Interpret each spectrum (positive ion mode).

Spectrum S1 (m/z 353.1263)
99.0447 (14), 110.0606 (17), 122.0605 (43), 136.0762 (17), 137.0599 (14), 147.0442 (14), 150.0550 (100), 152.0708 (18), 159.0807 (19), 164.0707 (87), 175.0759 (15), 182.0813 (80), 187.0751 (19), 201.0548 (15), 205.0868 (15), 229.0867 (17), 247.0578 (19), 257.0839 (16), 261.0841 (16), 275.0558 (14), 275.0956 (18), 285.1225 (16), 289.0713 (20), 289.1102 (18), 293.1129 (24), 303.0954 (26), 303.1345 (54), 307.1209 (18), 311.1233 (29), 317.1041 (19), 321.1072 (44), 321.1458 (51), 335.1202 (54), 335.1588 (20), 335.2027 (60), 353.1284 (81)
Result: Losses from the precursor: CH2O2 to 307.1209, CH2O2 + H2O to 289.1102. Small ions: 136.0762 C8H10NO+, 122.0605 C7H8NO+, 110.0606 C6H8NO+, 99.0447 C5H7O2+. Formula: undetermined. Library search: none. Observed at 3.1 min.

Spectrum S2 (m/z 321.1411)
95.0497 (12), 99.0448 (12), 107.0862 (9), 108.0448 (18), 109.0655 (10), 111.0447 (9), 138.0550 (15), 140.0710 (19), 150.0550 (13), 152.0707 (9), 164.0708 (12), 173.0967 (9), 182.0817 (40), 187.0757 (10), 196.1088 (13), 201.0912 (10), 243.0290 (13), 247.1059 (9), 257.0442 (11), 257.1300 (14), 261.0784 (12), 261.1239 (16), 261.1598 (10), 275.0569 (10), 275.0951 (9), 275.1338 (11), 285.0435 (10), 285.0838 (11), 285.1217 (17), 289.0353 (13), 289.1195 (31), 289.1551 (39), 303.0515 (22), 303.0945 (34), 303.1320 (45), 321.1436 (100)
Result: Losses from the precursor: H2O to 303.1320, 2 H2O to 285.1217. Small ions: 140.0710 C7H10NO2+, 111.0447 C6H7O2+, 109.0655 C7H9O+, 108.0448 C6H6NO+, 107.0862 C8H11+, 99.0448 C5H7O2+, 95.0497 C6H7O+. Formula: undetermined. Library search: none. Observed at 3.1 min.

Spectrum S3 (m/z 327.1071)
95.0496 (52, C6H7O+), 105.0701 (39, C8H9+), 109.0654 (44, C7H9O+), 121.0653 (49, C8H9O+), 137.0598 (36, C8H9O2+), 149.0598 (37, C9H9O2+), 161.0597 (43, C10H9O2+), 161.0960 (38, C11H13O+), 163.0758 (48, C10H11O2+), 165.0551 (40, C9H9O3+), 167.0708 (37, C9H11O3+), 175.0754 (58, C11H11O2+), 179.0709 (52, C10H11O3+), 189.0543 (62), 189.0906 (48), 203.0697 (62), 203.1059 (50), 207.0636 (40), 217.0479 (42), 217.0840 (48), 221.0792 (49), 231.0654 (50, C13H11O4+ loss of C2H8O4), 231.1016 (46, C14H15O3+ loss of CH4O5), 235.0572 (45), 235.0941 (41), 245.1174 (40), 249.0748 (100), 263.0894 (38), 267.0866 (35, C13H15O6+ loss of C2H4O2), 277.0695 (46), 291.0866 (48, C15H15O6+ loss of 2 H2O), 291.1231 (37), 295.0783 (36), 295.1289 (53), 309.0965 (63), 327.1047 (62)
Result: Ion formula probably C15H19O8+. A better scan would help confirm this. Observed at 3.1 min.
Chance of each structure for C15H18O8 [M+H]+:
- COc1cc(O)c(CCC(=O)O)cc1C1OC(=O)C(C)(O)C1O: 0.13
- none of these: 0.87

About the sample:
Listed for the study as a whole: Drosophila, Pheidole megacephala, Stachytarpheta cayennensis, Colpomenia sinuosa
MS platform: Q Exactive
Latitude and longitude as deposited: 21.64 N, 158.06 W
Material: seawater dissolved organic matter
Method: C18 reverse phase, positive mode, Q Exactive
Extract: methanol (100%)
Data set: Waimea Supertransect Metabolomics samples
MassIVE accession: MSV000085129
